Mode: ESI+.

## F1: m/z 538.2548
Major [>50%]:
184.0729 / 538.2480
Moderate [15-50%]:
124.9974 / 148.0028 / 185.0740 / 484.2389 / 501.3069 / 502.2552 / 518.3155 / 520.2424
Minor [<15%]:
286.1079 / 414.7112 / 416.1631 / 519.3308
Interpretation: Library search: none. No confident formula. Mass differences fit H2O to 520.2424. RT = 7.0 min

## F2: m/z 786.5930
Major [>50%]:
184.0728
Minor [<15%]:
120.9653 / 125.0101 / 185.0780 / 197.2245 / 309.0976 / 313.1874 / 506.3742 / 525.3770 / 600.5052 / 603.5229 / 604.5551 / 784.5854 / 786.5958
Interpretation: Tentative composition C44H85NO8P+. Estimated probability 0.74. RT = 16.1 min.
Assigned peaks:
197.2245: C14H29+
600.5052: C35H71NO4P+ loss of C9H14O4
786.5958: C44H85NO8P+ (precursor)

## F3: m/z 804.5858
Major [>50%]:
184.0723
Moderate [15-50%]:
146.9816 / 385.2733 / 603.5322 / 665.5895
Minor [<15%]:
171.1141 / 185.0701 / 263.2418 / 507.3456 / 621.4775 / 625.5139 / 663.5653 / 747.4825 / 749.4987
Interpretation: Tentative composition C47H83NO7P+. Estimated probability 0.80. RT = 14.3 min.
Assigned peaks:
385.2733: C25H37O3+
603.5322: C39H71O4+
665.5895: C45H77O3+ loss of C2H6NO4P

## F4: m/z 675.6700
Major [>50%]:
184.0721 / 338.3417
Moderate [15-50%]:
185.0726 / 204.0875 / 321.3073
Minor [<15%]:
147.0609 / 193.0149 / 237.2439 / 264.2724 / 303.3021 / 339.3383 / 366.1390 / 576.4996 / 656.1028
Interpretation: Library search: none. No confident formula. RT = 12.4 min

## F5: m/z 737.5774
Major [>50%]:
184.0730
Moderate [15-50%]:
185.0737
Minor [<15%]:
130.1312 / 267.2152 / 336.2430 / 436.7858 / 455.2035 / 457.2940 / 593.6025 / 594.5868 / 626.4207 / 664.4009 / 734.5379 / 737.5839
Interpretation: C39H82N2O8P+; most likely C39H78NO8P as [M+NH4]+. No structure assigned. Estimated probability 0.76. RT = 12.0 min.
Assigned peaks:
457.2940: C21H46O8P+
737.5839: C39H82N2O8P+ (precursor)

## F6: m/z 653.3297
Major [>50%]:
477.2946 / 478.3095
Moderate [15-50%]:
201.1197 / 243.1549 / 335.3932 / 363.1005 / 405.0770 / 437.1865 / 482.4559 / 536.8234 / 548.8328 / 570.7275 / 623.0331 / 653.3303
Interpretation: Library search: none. No confident formula. Mass differences fit C6H8O6 to 477.2946. RT = 7.9 min

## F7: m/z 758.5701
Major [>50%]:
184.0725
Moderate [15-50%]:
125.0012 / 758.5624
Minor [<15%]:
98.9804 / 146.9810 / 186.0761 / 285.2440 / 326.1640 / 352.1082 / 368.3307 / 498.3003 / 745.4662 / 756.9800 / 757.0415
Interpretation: Likely the lipid PC 34:2 (C42H80NO8P, [M+H]+). Estimated probability 0.76. RT = 15.1 min.
Assigned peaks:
368.3307: C26H42N+
758.5624: C42H81NO8P+ (precursor)

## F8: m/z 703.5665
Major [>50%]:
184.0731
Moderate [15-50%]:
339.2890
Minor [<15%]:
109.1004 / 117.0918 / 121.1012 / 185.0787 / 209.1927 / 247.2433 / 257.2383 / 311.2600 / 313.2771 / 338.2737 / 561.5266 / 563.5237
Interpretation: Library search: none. No confident formula. By mass alone: 121.1012 C9H13+, 117.0918 C6H13O2+. RT = 13.9 min

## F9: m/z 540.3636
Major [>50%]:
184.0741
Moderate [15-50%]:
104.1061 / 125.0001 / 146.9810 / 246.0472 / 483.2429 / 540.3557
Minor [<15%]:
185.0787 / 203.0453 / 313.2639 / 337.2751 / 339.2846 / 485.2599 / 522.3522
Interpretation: Tentative composition C26H55NO8P+. Estimated probability 0.55. RT = 8.8 min.
Assigned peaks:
104.1061: C5H14NO+
125.0001: C2H6O4P+
203.0453: C8H12O4P+
522.3522: C26H53NO7P+ loss of H2O

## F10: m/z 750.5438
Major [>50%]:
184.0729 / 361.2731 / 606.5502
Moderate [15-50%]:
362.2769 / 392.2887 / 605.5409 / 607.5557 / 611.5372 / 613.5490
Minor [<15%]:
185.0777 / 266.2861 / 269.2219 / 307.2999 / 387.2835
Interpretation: Tentative composition C41H78NNaO7P+. This ion alone may not settle the call. Estimated probability 0.79. RT = 14.3 min.
Assigned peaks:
307.2999: C21H39O+
387.2835: C23H40NaO3+
611.5372: C39H72NaO3+ loss of C2H6NO4P
613.5490: C39H74NaO3+ loss of C2H4NO4P

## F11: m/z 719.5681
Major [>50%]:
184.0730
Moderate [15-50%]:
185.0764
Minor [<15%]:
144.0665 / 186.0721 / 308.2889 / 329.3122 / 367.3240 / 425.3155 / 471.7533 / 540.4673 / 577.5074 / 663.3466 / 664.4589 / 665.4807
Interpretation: Tentatively the lipid SM 34:1;O3 (C39H79N2O7P, [M+H]+). Estimated probability 0.59. RT = 12.0 min.
Assigned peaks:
329.3122: C19H41N2O2+
425.3155: C20H46N2O5P+

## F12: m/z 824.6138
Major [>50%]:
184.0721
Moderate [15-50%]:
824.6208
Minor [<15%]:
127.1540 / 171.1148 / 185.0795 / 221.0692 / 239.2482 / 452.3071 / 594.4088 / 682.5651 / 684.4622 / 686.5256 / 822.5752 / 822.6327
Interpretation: Tentative composition C47H87NO8P+. Estimated probability 0.76. RT = 14.2 min.
Assigned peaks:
171.1148: C13H15+
185.0795: C9H13O4+
594.4088: C30H61NO8P+
684.4622: C37H67NO8P+ loss of C10H20
824.6208: C47H87NO8P+ (precursor)

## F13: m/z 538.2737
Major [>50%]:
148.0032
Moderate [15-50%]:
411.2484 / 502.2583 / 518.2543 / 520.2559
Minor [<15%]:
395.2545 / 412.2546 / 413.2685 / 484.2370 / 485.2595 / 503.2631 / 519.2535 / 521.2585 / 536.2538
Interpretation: Likely Taurocholic acid, CC(CCC(=O)NCCS(=O)(=O)O)C1CCC2C3C(O)CC4CC(O)CCC4(C)C3CC(O)C12C or a close isomer (C26H45NO7S, [M+Na]+). Estimated probability 0.73. RT = 5.4 min.
Ranked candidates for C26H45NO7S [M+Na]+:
0.16 taurohyocholic acid, CC(CCC(=O)NCCS(=O)(=O)O)C1CCC2C3C(O)C(O)C4CC(O)CCC4(C)C3CCC12C
0.12 Taurocholic acid, CC(CCC(=O)NCCS(=O)(=O)O)C1CCC2C3C(O)CC4CC(O)CCC4(C)C3CC(O)C12C
0.04 CC(CCC(=O)NCCS(=O)(=O)O)C1CCC2C3CC(O)C4CC(O)CCC4(C)C3CC(O)C12C
0.03 CC(CCC(=O)NCCS(=O)(=O)O)C1CCC2C3C(O)CC4CC(O)CCC4(C)C3C(O)CC12C
0.65 other

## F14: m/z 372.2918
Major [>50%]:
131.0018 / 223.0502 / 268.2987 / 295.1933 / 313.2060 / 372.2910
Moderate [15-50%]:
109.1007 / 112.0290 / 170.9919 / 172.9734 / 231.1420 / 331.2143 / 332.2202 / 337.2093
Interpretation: Tentative composition C21H42NO2S+. A better scan would help confirm this. Some main peaks are unassigned, so the spectrum may be mixed. RT = 10.5 min

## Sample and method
Source: Mus musculus
MS platform: maXis
Preparation in this study: Aqueous and organic extraction fractions; LC-MS on a Bruker maXis QTOF.
Sample: extract: aqueous
Data set: Mouse dataset
Tags: Mouse
